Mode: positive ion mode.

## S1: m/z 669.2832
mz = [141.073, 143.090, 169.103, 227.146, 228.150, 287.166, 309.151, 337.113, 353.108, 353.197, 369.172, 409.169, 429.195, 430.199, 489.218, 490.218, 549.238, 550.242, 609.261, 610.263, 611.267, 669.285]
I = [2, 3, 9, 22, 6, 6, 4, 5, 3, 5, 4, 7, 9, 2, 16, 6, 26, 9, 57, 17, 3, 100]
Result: Precursor loses C2H4O2 to 609.261, C6H12O6 to 489.218. No confident formula. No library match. RT 5.3 min.

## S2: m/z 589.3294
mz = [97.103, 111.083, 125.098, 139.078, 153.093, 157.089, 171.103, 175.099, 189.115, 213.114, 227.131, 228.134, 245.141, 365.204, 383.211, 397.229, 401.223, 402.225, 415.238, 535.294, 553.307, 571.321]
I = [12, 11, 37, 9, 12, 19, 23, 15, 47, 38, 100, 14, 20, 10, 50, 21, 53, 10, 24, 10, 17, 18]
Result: Ion formula probably C29H49O12+. This ion alone may not settle the call. (p = 0.75). RT 5.7 min.
Annotated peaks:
- 97.103 = C7H13+
- 111.083 = C7H11O+
- 125.098 = C8H13O+
- 153.093 = C9H13O2+
- 171.103 = C9H15O3+
- 175.099 = C8H15O4+
- 189.115 = C9H17O4+
- 213.114 = C11H17O4+
- 227.131 = C12H19O4+
- 245.141 = C12H21O5+
- 383.211 = C20H31O7+
- 415.238 = C21H35O8+
- 535.294 = C29H43O9+ (3 H2O lost)
- 553.307 = C29H45O10+ (2 H2O lost)

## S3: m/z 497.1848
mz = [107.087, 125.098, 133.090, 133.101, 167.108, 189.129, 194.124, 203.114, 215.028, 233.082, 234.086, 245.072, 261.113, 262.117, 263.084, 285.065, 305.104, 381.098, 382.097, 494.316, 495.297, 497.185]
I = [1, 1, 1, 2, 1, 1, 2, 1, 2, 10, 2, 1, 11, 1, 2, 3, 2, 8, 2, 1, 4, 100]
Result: Ion C25H30NaO9+, likely [M+Na]+ of C25H30O9; structure open. Class: Benzene and substituted derivatives. This scan alone may not settle the call. (p = 0.85). RT 5.6 min.
Annotated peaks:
- 107.087 = C8H11+
- 125.098 = C8H13O+
- 167.108 = C10H15O2+
- 189.129 = C13H17O+
- 381.098 = C19H18NaO7+
- 497.185 = precursor

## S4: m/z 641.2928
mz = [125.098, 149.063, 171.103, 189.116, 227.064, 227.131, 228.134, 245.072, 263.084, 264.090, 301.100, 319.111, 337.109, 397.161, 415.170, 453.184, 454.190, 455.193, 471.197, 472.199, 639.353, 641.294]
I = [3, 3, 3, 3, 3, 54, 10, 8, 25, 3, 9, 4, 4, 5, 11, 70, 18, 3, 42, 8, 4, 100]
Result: Candidate ion formulas, none certain: C30H45N2O13+ 0.28. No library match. RT 5.8 min.

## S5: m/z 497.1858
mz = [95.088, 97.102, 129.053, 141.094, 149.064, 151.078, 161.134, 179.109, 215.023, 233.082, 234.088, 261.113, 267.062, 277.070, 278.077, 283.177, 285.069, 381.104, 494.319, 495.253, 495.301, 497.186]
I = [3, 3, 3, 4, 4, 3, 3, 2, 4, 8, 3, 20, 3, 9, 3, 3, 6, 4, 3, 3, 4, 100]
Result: Small ions: 97.102 C7H13+, 95.088 C7H11+. No confident formula. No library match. RT 5.6 min.

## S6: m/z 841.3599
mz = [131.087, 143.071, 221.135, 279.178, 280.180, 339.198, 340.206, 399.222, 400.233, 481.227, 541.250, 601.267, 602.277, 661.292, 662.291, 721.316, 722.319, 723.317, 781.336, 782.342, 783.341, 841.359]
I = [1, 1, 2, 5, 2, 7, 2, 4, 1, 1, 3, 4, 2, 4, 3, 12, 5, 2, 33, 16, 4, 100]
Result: Precursor loses C2H4O2 to 781.336, C6H12O6 to 661.292. No confident formula. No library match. RT 5.7 min.

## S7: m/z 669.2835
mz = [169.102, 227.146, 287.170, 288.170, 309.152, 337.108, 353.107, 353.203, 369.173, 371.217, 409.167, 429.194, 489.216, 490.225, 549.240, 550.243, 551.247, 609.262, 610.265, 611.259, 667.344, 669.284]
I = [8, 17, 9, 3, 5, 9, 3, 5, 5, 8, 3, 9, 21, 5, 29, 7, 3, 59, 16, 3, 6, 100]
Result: Ion formula probably C30H46NaO15+. (p = 0.69). RT 5.4 min.
Annotated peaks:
- 169.102 = C13H13+
- 227.146 = C16H19O+
- 309.152 = C20H21O3+
- 371.217 = C21H32NaO4+
- 409.167 = C15H30NaO11+
- 549.240 = C28H37O11+
- 609.262 = C30H41O13+ (H5NaO2 lost)

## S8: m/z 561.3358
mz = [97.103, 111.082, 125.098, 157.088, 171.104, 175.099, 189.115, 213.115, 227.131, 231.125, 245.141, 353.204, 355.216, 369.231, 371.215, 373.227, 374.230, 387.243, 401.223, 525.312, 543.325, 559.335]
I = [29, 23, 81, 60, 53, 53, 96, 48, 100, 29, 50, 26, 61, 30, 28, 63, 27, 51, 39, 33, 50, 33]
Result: Precursor loses H2O to 543.325, 2 H2O to 525.312. Small ions: 97.103 C7H13+. Candidate ion formulas, none certain: C27H49N2O10+ 0.09. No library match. RT 5.5 min.

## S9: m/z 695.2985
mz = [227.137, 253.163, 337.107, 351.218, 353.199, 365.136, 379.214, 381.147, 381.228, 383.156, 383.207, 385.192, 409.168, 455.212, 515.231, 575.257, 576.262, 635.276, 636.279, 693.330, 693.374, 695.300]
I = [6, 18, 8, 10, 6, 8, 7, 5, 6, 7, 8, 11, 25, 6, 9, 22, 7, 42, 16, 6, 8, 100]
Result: Precursor loses C2H4O2 to 635.276, C6H12O6 to 515.231. No confident formula. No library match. RT 5.6 min.

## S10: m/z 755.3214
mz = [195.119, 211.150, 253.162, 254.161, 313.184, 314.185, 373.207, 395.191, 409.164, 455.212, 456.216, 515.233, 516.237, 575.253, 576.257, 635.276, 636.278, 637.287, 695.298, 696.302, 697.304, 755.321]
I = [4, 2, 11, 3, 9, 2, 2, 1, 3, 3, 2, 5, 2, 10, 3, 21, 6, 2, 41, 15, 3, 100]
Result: Ion formula probably C34H52NaO17+. (p = 0.67). RT 5.5 min.
Annotated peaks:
- 195.119 = C15H15+
- 253.162 = C18H21O+
- 373.207 = C15H33O10+

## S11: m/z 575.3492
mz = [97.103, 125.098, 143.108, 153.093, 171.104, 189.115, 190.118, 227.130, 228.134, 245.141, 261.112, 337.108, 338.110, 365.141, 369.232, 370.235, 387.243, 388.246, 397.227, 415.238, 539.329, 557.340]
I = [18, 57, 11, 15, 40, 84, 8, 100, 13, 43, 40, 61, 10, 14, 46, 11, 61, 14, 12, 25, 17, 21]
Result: Ion formula probably C29H51O11+. RT 5.7 min.
Annotated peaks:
- 97.103 = C7H13+
- 125.098 = C8H13O+
- 143.108 = C8H15O2+
- 153.093 = C9H13O2+
- 171.104 = C9H15O3+
- 189.115 = C9H17O4+
- 227.130 = C12H19O4+
- 245.141 = C12H21O5+
- 261.112 = C15H17O4+
- 369.232 = C20H33O6+
- 387.243 = C20H35O7+
- 397.227 = C21H33O7+
- 415.238 = C21H35O8+
- 539.329 = C29H47O9+ (2 H2O lost)
- 557.340 = C29H49O10+ (H2O lost)

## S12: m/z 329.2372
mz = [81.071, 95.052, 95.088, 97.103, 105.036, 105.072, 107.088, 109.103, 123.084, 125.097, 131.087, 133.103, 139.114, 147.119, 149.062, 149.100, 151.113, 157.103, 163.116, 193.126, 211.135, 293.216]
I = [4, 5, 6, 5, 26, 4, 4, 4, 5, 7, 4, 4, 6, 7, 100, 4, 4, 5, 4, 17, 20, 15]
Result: Tentatively the lipid FA 18:2;O3 (C18H32O5, [M+H]+). (p = 0.58). RT 5.0 min.
Annotated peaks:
- 81.071 = C6H9+
- 97.103 = C7H13+
- 105.036 = C7H5O+
- 107.088 = C8H11+
- 125.097 = C8H13O+
- 131.087 = C10H11+
- 133.103 = C10H13+
- 139.114 = C9H15O+
- 147.119 = C11H15+
- 149.062 = C9H9O2+
- 151.113 = C10H15O+
- 157.103 = C12H13+
- 211.135 = C12H19O3+

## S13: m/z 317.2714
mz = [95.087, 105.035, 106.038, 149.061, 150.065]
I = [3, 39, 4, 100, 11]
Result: Ion C18H37O4+, likely [M+H]+ of C18H36O4; structure open. Much of the strong signal is not assigned to this ion. RT 6.3 min.

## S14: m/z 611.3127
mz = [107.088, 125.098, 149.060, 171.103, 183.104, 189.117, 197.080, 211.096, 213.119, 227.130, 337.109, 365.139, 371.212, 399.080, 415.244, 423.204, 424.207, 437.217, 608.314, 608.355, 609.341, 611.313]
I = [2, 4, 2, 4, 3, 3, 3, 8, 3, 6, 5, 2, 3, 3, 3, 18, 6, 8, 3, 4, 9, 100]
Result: Ion formula probably C29H48NaO12+. RT 5.7 min.
Annotated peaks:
- 125.098 = C8H13O+
- 149.060 = C9H9O2+
- 171.103 = C9H15O3+
- 183.104 = C10H15O3+
- 227.130 = C12H19O4+
- 337.109 = C11H22NaO10+
- 365.139 = C13H26NaO10+
- 371.212 = C19H31O7+
- 415.244 = C23H36NaO5+
- 611.313 = precursor

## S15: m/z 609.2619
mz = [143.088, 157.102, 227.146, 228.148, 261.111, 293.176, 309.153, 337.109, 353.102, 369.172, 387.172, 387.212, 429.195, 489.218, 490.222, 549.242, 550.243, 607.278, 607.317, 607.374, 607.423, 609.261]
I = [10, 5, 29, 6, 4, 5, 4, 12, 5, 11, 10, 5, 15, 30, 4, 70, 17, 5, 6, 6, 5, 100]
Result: Precursor loses C2H4O2 to 549.242, C6H12O6 to 429.195. No confident formula. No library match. RT 5.3 min.

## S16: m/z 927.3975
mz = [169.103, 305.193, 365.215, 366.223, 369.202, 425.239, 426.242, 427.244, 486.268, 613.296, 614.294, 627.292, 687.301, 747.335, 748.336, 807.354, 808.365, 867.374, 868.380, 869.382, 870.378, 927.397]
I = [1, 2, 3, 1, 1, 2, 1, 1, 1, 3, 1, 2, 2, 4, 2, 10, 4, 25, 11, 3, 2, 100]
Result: Precursor loses C2H4O2 to 867.374, C6H12O6 to 747.335. No confident formula. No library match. RT 5.9 min.

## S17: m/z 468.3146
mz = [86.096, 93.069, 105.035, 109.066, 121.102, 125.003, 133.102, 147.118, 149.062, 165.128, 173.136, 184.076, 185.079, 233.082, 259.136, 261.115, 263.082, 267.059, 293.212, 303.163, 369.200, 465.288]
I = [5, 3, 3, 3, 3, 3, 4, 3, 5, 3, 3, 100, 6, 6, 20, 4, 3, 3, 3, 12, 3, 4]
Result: Ion formula probably C22H47NO7P+. Class: Glycerophospholipids. This scan alone may not settle the call. (p = 0.88). RT 5.8 min.
Annotated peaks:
- 86.096 = C5H12N+
- 149.062 = C9H9O2+

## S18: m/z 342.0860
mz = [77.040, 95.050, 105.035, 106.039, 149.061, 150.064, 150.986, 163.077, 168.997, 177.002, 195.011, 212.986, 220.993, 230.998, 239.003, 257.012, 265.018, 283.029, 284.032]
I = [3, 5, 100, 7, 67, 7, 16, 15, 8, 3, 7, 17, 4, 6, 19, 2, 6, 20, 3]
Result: No confident formula. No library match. RT 6.0 min.

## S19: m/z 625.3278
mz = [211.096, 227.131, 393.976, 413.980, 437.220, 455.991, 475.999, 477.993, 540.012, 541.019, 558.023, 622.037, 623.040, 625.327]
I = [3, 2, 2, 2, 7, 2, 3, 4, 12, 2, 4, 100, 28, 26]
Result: Ion formula probably C30H50NaO12+. This scan alone may not settle the call. Much of the strong signal is not assigned to this ion. RT 5.8 min.

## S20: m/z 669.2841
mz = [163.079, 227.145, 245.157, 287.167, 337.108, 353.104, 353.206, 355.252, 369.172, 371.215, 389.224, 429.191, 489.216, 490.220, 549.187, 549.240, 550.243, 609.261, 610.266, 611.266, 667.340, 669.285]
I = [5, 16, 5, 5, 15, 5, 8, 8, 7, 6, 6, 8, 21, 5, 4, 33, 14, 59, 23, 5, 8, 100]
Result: Precursor loses C2H4O2 to 609.261, C6H12O6 to 489.216. No confident formula. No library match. RT 5.4 min.

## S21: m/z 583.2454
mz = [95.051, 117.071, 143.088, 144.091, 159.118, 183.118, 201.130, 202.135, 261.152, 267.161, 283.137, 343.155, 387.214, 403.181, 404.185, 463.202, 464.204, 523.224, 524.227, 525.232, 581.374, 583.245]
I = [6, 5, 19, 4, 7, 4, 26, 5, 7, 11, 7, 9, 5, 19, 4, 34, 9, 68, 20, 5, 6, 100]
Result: Precursor loses C2H4O2 to 523.224, C6H12O6 to 403.181. Small ions: 95.051 C6H7O+. Candidate ion formulas, none certain: C26H39N4O9S+ 0.28. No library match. RT 5.0 min.

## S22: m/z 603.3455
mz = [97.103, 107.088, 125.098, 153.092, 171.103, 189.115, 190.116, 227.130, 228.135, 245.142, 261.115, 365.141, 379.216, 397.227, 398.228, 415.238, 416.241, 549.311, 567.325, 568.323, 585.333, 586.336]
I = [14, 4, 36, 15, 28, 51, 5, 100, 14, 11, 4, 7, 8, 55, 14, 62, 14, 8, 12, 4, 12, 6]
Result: Ion formula probably C30H51O12+. RT 5.8 min.
Annotated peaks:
- 97.103 = C7H13+
- 107.088 = C8H11+
- 125.098 = C8H13O+
- 153.092 = C9H13O2+
- 171.103 = C9H15O3+
- 189.115 = C9H17O4+
- 227.130 = C12H19O4+
- 245.142 = C12H21O5+
- 261.115 = C15H17O4+
- 365.141 = C15H25O10+
- 379.216 = C21H31O6+
- 397.227 = C21H33O7+
- 415.238 = C21H35O8+
- 549.311 = C30H45O9+ (3 H2O lost)
- 567.325 = C30H47O10+ (2 H2O lost)
- 585.333 = C30H49O11+ (H2O lost)

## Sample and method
Species: Homo sapiens
Acquired on: maXis
Study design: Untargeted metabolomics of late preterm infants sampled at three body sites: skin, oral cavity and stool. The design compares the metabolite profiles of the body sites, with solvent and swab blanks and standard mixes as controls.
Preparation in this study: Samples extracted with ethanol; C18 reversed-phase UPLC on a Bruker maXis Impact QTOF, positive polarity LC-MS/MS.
Material: oral cavity swab
Clinical group: healthy late preterm infant
Method: C18 RP-UPLC maXis Impact positive mode
MassIVE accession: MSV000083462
